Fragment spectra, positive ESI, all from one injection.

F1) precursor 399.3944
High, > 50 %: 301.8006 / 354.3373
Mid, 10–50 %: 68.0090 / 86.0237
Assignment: Tentative composition C24H51N2O2+. RT 149 s. Energy setting: 40.

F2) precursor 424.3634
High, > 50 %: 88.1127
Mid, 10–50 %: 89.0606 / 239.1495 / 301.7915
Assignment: Tentative composition C22H50NO6+. RT 150 s. Energy setting: 40.
Annotated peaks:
  239.1495 C10H23O6+

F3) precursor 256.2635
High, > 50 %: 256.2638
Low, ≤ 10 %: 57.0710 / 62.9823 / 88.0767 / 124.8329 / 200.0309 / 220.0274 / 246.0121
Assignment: Composition C16H34NO+; not identified further. May be an in-source fragment. RT 150 s. Energy setting: 40.

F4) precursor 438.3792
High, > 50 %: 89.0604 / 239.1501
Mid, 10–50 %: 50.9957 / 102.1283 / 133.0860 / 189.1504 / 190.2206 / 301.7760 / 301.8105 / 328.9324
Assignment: Tentative composition C23H52NO6+. Likely class: Organooxygen compounds. RT 151 s. Energy setting: 40.
Annotated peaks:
  189.1504 C10H21O3+
  239.1501 C10H23O6+

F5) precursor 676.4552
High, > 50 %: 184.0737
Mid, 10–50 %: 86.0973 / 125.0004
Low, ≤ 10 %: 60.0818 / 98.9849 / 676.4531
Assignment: Tentative composition C35H67NO9P+. RT 152 s. Energy setting: 40.
Annotated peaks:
  60.0818 C3H10N+
  86.0973 C5H12N+
  125.0004 C2H6O4P+
  184.0737 C5H15NO4P+
  676.4531 precursor

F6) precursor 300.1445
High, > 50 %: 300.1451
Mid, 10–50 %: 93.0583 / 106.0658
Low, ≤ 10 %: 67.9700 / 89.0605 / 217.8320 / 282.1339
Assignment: Ranked ion formulas (unconfirmed): C14H22NO6+ (score 0.90, explains 68%). The first would be C14H21NO6 as [M+H]+. Assuming C14H22NO6+: fragment formulas: 106.0658 C7H8N+, 89.0605 C4H9O2+. RT 152 s. Energy setting: 40.

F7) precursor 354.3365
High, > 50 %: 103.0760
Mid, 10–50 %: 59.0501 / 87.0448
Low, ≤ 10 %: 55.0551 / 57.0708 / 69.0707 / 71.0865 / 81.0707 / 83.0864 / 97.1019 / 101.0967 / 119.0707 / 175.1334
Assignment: Tentative composition C22H44NO2+. The spectrum may be mixed. RT 152 s. Energy setting: 40.
Annotated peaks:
  55.0551 C4H7+
  57.0708 C4H9+
  59.0501 C3H7O+
  83.0864 C6H11+
  87.0448 C4H7O2+
  103.0760 C5H11O2+

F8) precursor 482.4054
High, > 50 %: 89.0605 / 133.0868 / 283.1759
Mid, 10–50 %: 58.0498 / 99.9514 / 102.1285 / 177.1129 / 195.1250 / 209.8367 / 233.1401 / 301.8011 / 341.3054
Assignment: Ion C25H56NO7+, likely [M+NH4]+ of C25H52O7; structure open. RT 152 s. Energy setting: 40.
Annotated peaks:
  233.1401 C11H21O5+
  283.1759 C12H27O7+
Structure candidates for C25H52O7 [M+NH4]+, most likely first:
  CCCCCCCCCCCCCOCCOCCOCCOCCOCCOCCO 0.28
  CCCCCCCCCCCC(C)OCCOCCOCCOCCOCCOCCO (in silico) 0.06
  none of these 0.66

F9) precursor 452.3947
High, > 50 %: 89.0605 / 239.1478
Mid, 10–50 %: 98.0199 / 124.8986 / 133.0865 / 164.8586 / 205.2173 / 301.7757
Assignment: Tentative composition C24H54NO6+. This scan alone may not settle the call. RT 153 s. Energy setting: 40.

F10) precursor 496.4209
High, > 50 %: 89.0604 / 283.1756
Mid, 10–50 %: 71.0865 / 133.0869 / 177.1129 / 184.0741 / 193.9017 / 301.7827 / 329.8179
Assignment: Small ions: 133.0869 C6H13O3+, 89.0604 C4H9O2+, 71.0865 C5H11+. RT 153 s. Energy setting: 40.

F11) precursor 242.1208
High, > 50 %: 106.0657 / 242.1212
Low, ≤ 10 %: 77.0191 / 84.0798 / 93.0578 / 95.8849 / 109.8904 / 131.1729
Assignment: Tentative composition C12H20NO2S+. This scan alone may not settle the call. RT 153 s. Energy setting: 40.
Annotated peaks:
  106.0657 C7H8N+
  242.1212 precursor

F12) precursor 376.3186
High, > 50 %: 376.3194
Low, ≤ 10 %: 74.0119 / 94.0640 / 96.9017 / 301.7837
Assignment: Composition C22H43NNaO2+; not identified further. This ion alone may not settle the call. RT 154 s. Energy setting: 40.

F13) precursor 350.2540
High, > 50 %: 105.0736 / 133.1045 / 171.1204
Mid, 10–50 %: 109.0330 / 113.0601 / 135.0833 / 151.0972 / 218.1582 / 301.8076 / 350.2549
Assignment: Small ions: 151.0972 C6H15O4+, 113.0601 C6H9O2+. RT 154 s. Energy setting: 40.

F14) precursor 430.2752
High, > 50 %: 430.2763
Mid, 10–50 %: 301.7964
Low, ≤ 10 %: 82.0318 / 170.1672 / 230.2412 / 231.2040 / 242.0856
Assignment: Composition C24H41NNaO2S+; not identified further. This ion alone may not settle the call. RT 155 s. Energy setting: 40.

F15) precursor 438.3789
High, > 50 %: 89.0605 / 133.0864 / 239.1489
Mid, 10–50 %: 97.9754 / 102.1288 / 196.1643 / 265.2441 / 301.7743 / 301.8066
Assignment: Composition C23H52NO6+; not identified further. This scan alone may not settle the call. RT 155 s. Energy setting: 40.

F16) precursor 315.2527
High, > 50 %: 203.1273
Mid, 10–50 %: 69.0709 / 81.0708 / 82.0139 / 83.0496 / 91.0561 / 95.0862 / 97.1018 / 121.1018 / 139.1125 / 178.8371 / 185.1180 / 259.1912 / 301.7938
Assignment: [M+H]+ of C18H34O4; best candidate, uncertain: Dibutyl sebacate, CCCCOC(=O)CCCCCCCCC(=O)OCCCC. RT 155 s. Energy setting: 40.
Annotated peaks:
  69.0709 C5H9+
  81.0708 C6H9+
  83.0496 C5H7O+
  95.0862 C7H11+
  97.1018 C7H13+
  121.1018 C9H13+
  139.1125 C9H15O+
  185.1180 C10H17O3+
  259.1912 C14H27O4+ (C4H8 lost)
Structure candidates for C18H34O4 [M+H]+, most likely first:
  Dibutyl sebacate, CCCCOC(=O)CCCCCCCCC(=O)OCCCC 0.66
  1-O-butyl 10-O-(2-methylpropyl) decanedioate, CCCCOC(=O)CCCCCCCCC(=O)OCC(C)C 0.04
  none of these 0.30

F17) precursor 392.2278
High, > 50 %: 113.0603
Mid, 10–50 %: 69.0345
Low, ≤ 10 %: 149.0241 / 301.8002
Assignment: [M+NH4]+ of C18H30O8; a weak lead is C=C(C)C(=O)OCCOCCOCCOCCOCCOC(=O)C(=C)C or something close to it. RT 156 s. Energy setting: 40.
Annotated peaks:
  69.0345 C4H5O+
  113.0603 C6H9O2+
Structure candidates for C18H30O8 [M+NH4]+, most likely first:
  C=C(C)C(=O)OCCOCCOCCOCCOCCOC(=O)C(=C)C 0.37
  none of these 0.63

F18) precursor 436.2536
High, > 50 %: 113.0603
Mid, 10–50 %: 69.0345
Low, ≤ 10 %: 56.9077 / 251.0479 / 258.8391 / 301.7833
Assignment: Ion C20H38NO9+, likely [M+NH4]+ of C20H34O9; structure open. Likely class: Carboxylic acids and derivatives. RT 157 s. Energy setting: 40.
Annotated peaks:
  69.0345 C4H5O+
  113.0603 C6H9O2+
Structure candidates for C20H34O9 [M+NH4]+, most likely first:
  C=C(C)C(=O)OCCOCCOCCOCCOCCOCCOC(=O)C(=C)C 0.57
  none of these 0.43

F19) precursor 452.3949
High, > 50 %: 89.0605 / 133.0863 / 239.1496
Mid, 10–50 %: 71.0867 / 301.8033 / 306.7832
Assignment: [M+NH4]+ of C24H50O6; probably CCCCCCCCCCCCCCOCCOCCOCCOCCOCCO or a near isomer. RT 157 s. Energy setting: 40.
Annotated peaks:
  71.0867 C5H11+
  239.1496 C10H23O6+
Structure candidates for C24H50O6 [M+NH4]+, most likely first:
  CCCCCCCCCCCCCCOCCOCCOCCOCCOCCO 0.73
  none of these 0.27

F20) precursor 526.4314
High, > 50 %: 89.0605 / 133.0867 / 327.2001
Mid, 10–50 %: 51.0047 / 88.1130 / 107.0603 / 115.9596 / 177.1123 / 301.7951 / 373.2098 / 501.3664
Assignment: Tentative composition C27H60NO8+. This scan alone may not settle the call. RT 158 s. Energy setting: 40.

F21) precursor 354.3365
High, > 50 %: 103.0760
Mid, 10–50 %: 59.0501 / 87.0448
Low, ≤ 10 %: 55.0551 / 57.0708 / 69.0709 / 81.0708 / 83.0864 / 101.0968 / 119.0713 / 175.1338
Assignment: Tentative composition C22H44NO2+. The spectrum may be mixed. RT 158 s. Energy setting: 40.
Annotated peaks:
  55.0551 C4H7+
  57.0708 C4H9+
  59.0501 C3H7O+
  83.0864 C6H11+
  87.0448 C4H7O2+
  103.0760 C5H11O2+

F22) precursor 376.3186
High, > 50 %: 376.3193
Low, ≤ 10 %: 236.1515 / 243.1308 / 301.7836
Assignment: Composition C22H43NNaO2+; not identified further. This ion alone may not settle the call. RT 159 s. Energy setting: 40.

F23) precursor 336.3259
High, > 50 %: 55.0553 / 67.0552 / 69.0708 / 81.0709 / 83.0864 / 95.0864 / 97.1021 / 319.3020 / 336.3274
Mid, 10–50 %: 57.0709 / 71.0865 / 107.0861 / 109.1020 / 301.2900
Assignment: Tentatively the lipid FA 22:2 amide (C22H41NO, [M+H]+). RT 159 s. Energy setting: 40.
Annotated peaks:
  55.0553 C4H7+
  57.0709 C4H9+
  67.0552 C5H7+
  69.0708 C5H9+
  71.0865 C5H11+
  81.0709 C6H9+
  83.0864 C6H11+
  95.0864 C7H11+
  97.1021 C7H13+
  107.0861 C8H11+
  109.1020 C8H13+
  301.2900 C22H37+ (H2O + NH3 lost)
  319.3020 C22H39O+ (NH3 lost)
  336.3274 precursor

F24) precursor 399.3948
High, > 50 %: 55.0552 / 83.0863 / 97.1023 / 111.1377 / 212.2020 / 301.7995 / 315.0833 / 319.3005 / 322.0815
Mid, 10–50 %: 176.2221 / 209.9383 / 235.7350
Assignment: Tentative composition C24H51N2O2+. This scan alone may not settle the call. Much of the strong signal is not assigned to this ion. RT 159 s. Energy setting: 40.

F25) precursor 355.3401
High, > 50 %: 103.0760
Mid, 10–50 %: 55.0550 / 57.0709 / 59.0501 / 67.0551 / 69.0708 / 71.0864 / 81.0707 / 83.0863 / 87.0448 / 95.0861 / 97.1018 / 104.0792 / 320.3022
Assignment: Composition C22H44NO2+; not identified further. What was isolated is the M+1 isotope of that ion. The spectrum may be mixed. RT 159 s. Energy setting: 40.

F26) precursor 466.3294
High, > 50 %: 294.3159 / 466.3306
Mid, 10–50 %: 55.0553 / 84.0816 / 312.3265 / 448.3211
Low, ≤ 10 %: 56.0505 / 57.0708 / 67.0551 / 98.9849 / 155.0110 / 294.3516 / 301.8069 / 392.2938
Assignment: Composition C23H49NO6P+; not identified further. RT 160 s. Energy setting: 40.

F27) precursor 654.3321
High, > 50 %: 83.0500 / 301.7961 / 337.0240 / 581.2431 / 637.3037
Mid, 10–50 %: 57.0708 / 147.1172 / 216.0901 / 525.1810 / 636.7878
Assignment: Tentative composition C33H54NO8P2+. RT 160 s. Energy setting: 40.

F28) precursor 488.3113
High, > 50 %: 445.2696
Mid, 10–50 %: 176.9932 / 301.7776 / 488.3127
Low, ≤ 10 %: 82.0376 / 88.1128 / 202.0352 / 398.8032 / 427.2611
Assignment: Composition C23H48NNaO6P+; not identified further. RT 160 s. Energy setting: 40.

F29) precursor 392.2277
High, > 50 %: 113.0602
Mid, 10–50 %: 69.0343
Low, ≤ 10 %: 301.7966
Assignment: [M+NH4]+ of C18H30O8; a weak lead is C=C(C)C(=O)OCCOCCOCCOCCOCCOC(=O)C(=C)C or something close to it. RT 161 s. Energy setting: 40.
Annotated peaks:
  69.0343 C4H5O+
  113.0602 C6H9O2+
Structure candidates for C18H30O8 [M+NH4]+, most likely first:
  C=C(C)C(=O)OCCOCCOCCOCCOCCOC(=O)C(=C)C 0.37
  none of these 0.63

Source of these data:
Organism: Homo sapiens
Instrument: Thermo Q Exactive HF hybrid Orbitrap
Sample: strain: A549; time: 4 days; treatment: mock infection (DMEM only); material: A549 cells
Project: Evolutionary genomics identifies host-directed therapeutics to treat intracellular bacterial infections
